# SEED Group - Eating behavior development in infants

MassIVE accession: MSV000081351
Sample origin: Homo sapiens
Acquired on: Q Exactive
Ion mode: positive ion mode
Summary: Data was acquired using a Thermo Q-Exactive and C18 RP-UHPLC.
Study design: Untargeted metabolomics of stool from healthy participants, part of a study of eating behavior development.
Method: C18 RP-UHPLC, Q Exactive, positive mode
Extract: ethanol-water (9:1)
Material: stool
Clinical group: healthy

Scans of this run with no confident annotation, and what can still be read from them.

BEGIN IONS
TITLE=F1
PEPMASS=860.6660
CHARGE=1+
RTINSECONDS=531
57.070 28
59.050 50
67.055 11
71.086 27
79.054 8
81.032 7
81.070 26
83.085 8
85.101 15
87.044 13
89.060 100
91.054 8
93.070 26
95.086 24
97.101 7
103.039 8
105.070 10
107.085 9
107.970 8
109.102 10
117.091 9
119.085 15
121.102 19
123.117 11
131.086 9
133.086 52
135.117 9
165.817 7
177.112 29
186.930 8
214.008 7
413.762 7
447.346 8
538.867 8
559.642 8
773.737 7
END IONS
Ion formula probably C44H94NO14+.
Peak assignments: 57.070 C4H9+ | 59.050 C3H7O+ | 67.055 C5H7+ | 71.086 C5H11+ | 79.054 C6H7+ | 81.070 C6H9+ | 83.085 C6H11+ | 85.101 C6H13+ | 87.044 C4H7O2+ | 89.060 C4H9O2+ | 91.054 C7H7+ | 93.070 C7H9+ | 95.086 C7H11+ | 97.101 C7H13+ | 103.039 C4H7O3+ | 105.070 C8H9+ | 107.085 C8H11+ | 109.102 C8H13+ | 117.091 C6H13O2+ | 119.085 C9H11+ | 121.102 C9H13+ | 123.117 C9H15+ | 131.086 C10H11+ | 135.117 C10H15+ | 177.112 C8H17O4+ | 447.346 C28H47O4+
Possible structures for C44H90O14 [M+NH4]+ (probability): CCCCCCCCCCCCCCCCCCOCCOCCOCCOCCOCCOCCOCCOCCOCCOCCOCCOCCOCCO 0.16 | something else 0.84

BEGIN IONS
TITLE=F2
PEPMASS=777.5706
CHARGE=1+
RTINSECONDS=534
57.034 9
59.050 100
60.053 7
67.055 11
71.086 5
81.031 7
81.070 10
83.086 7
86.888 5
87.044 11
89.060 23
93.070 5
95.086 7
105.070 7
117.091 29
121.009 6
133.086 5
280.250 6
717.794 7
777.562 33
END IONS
[M+Na]+ of C40H82O12; a weak lead is CCCCCCCCCCCCCCCCCCOCCOCCOCCOCCOCCOCCOCCOCCOCCOCCOCCO or something close to it. Another ion of the same compound would help confirm this.
Peak assignments: 57.034 C3H5O+ | 59.050 C3H7O+ | 67.055 C5H7+ | 71.086 C5H11+ | 81.031 C3H6NaO+ | 81.070 C6H9+ | 83.086 C6H11+ | 87.044 C4H7O2+ | 89.060 C4H9O2+ | 93.070 C7H9+ | 95.086 C7H11+ | 105.070 C8H9+ | 117.091 C6H13O2+ | 777.562 C40H82NaO12+ precursor

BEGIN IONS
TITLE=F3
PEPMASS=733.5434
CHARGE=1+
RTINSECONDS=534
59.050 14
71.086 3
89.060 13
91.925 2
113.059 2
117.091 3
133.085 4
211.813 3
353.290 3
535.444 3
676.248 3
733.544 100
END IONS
[M+Na]+ of C38H78O11; a weak lead is CCCCCCCCCCCCCCCCCCOCCOCCOCCOCCOCCOCCOCCOCCOCCOCCO or something close to it. Likely class: Organooxygen compounds. Another ion of the same compound would help confirm this.
Peak assignments: 59.050 C3H7O+ | 71.086 C5H11+ | 113.059 C6H9O2+ | 117.091 C6H13O2+ | 733.544 C38H78NaO11+ precursor

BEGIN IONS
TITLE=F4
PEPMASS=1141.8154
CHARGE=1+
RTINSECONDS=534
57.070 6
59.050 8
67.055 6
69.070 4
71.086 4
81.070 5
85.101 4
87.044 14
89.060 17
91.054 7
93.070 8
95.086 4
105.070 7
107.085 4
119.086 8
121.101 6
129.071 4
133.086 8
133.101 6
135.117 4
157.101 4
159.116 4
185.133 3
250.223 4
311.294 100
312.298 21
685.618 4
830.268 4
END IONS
By mass alone: 121.101 C9H13+, 119.086 C9H11+, 105.070 C8H9+, 93.070 C7H9+, 91.054 C7H7+, 89.060 C4H9O2+, 87.044 C4H7O2+, 81.070 C6H9+, 67.055 C5H7+, 59.050 C3H7O+, 57.070 C4H9+. No confident formula. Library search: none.

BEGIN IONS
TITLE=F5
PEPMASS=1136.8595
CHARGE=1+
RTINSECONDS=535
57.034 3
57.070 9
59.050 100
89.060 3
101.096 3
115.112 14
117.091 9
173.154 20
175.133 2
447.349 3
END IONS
By mass alone: 173.154 C10H21O2+, 117.091 C6H13O2+, 115.112 C7H15O+, 59.050 C3H7O+, 57.070 C4H9+. No confident formula. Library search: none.

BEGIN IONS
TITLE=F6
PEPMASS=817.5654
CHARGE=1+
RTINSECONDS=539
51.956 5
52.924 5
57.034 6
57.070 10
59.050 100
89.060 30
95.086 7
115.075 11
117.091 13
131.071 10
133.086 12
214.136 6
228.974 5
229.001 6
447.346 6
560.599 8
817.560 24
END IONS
[M+Na]+ of C42H82O13; a weak lead is CCCCCCCCCCCC(=O)OCCOCCOCCOCCOCCOCCOCCOCCOCCOCCOC(=O)CCCCCCCCC or something close to it. A better scan would help confirm this.
Peak assignments: 57.034 C3H5O+ | 57.070 C4H9+ | 59.050 C3H7O+ | 89.060 C4H9O2+ | 95.086 C7H11+ | 115.075 C6H11O2+ | 117.091 C6H13O2+ | 131.071 C6H11O3+ | 817.560 C42H82NaO13+ precursor
Possible structures for C42H82O13 [M+Na]+ (probability): CCCCCCCCCCCC(=O)OCCOCCOCCOCCOCCOCCOCCOCCOCCOCCOC(=O)CCCCCCCCC 0.59 | something else 0.41

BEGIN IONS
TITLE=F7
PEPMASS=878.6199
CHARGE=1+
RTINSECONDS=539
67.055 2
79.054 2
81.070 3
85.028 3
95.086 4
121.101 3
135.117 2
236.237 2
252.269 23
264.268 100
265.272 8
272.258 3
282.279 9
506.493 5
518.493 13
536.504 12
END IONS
A weak lead: Hex2Cer 34:1;O3, C46H87NO14, [M+H]+.
Peak assignments: 252.269 C17H34N+ | 264.268 C18H34N+ | 282.279 C18H36NO+ | 506.493 C33H64NO2+ | 518.493 C34H64NO2+ | 536.504 C34H66NO3+

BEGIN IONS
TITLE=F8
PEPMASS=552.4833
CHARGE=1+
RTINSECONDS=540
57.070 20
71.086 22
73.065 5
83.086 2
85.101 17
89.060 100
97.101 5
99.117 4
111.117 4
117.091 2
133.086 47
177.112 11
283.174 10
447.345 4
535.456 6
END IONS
[M+NH4]+ of C30H62O7; a weak lead is CCCCCCCCCCCCCCCCCCOCCOCCOCCOCCOCCOCCO or something close to it.
Peak assignments: 57.070 C4H9+ | 71.086 C5H11+ | 73.065 C4H9O+ | 85.101 C6H13+ | 97.101 C7H13+ | 111.117 C8H15+ | 283.174 C12H27O7+ | 535.456 C30H63O7+ loss of NH3
Possible structures for C30H62O7 [M+NH4]+ (probability): CCCCCCCCCCCCCCCCCCOCCOCCOCCOCCOCCOCCO 0.67 | something else 0.33

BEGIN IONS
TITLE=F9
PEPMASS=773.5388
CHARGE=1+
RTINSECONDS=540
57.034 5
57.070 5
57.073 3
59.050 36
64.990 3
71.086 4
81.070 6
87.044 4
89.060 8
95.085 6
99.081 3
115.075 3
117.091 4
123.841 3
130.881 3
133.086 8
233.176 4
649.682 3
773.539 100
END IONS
[M+Na]+ of C40H78O12; a weak lead is CCCCCCCCCCCC(=O)OCCOCCOCCOCCOCCOCCOCCOCCOCCOC(=O)CCCCCCCCC or something close to it. Likely class: Glycerolipids. Another ion of the same compound would help confirm this.
Peak assignments: 57.034 C3H5O+ | 57.070 C4H9+ | 59.050 C3H7O+ | 71.086 C5H11+ | 81.070 C6H9+ | 87.044 C4H7O2+ | 89.060 C4H9O2+ | 95.085 C7H11+ | 99.081 C6H11O+ | 115.075 C6H11O2+ | 117.091 C6H13O2+ | 773.539 C40H78NaO12+ precursor

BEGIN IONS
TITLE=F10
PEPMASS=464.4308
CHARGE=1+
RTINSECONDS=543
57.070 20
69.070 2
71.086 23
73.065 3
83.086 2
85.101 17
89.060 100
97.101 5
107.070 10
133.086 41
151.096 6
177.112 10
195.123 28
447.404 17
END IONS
[M+NH4]+ of C26H54O5; a weak lead is 2-[2-[2-(2-octadecoxyethoxy)ethoxy]ethoxy]ethanol, CCCCCCCCCCCCCCCCCCOCCOCCOCCOCCO or something close to it.
Peak assignments: 57.070 C4H9+ | 71.086 C5H11+ | 85.101 C6H13+ | 97.101 C7H13+ | 107.070 C4H11O3+ | 151.096 C6H15O4+ | 195.123 C8H19O5+ | 447.404 C26H55O5+ loss of NH3
Possible structures for C26H54O5 [M+NH4]+ (probability): 2-[2-[2-(2-octadecoxyethoxy)ethoxy]ethoxy]ethanol, CCCCCCCCCCCCCCCCCCOCCOCCOCCOCCO 0.68 | something else 0.32

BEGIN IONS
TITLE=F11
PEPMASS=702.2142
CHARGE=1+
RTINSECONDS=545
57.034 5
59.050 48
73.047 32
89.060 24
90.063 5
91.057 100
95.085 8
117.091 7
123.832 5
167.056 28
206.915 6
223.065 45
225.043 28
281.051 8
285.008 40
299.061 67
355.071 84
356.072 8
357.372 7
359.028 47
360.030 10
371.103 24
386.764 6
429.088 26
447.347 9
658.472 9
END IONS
Likely siloxane background ion.

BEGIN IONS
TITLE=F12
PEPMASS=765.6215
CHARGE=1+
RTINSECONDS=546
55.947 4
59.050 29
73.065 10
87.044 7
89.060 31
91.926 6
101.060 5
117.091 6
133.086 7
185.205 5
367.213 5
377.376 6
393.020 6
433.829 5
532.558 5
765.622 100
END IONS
[M+Na]+ of C44H86O8; a weak lead is CCCCCCCCCCCCCCCCCC(=O)OCCOCCOCCOCCOCCOC(=O)CCCCCCCCCCCCCCC or something close to it. Another ion of the same compound would help confirm this.
Peak assignments: 59.050 C3H7O+ | 73.065 C4H9O+ | 87.044 C4H7O2+ | 101.060 C5H9O2+ | 117.091 C6H13O2+ | 765.622 C44H86NaO8+ precursor

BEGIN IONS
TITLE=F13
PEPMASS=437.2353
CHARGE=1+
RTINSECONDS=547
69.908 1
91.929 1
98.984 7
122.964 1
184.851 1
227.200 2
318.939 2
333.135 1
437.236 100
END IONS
[M+Na]+ of C18H38O10, probably Nonaethylene glycol, OCCOCCOCCOCCOCCOCCOCCOCCOCCO. Another ion of the same compound would help confirm this.
Peak assignments: 227.200 C14H27O2+ | 437.236 C18H38NaO10+ precursor

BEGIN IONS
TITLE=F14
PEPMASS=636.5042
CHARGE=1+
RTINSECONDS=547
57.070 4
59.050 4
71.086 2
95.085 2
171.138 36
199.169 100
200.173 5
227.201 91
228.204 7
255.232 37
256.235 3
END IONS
Likely CCCCCCCCCCCC(=O)OCCOCCOCCOCCOCCOCCOC(=O)CCCCCCCCC or a close isomer (C34H66O9, [M+NH4]+).
Peak assignments: 171.138 C10H19O2+ | 199.169 C12H23O2+ | 227.201 C14H27O2+ | 255.232 C16H31O2+
Possible structures for C34H66O9 [M+NH4]+ (probability): CCCCCCCCCCCC(=O)OCCOCCOCCOCCOCCOCCOC(=O)CCCCCCCCC 0.73 | something else 0.27

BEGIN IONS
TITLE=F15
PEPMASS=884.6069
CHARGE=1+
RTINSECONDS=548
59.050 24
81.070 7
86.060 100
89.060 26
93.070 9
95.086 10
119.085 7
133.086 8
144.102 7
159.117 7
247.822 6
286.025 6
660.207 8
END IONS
A weak lead: Hex2Cer 34:1;O2, C46H87NO13, [M+Na]+. Another ion of the same compound would help confirm this.
Peak assignments: 59.050 C3H7O+ | 81.070 C6H9+ | 86.060 C4H8NO+ | 93.070 C7H9+ | 95.086 C7H11+ | 119.085 C9H11+ | 144.102 C7H14NO2+ | 159.117 C12H15+

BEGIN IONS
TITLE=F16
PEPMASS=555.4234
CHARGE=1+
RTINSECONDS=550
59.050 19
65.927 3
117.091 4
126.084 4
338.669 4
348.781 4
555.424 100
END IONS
Ion C30H60NaO7+, likely [M+Na]+ of C30H60O7; structure open. Another ion of the same compound would help confirm this.
Peak assignments: 59.050 C3H7O+ | 117.091 C6H13O2+ | 555.424 C30H60NaO7+ precursor
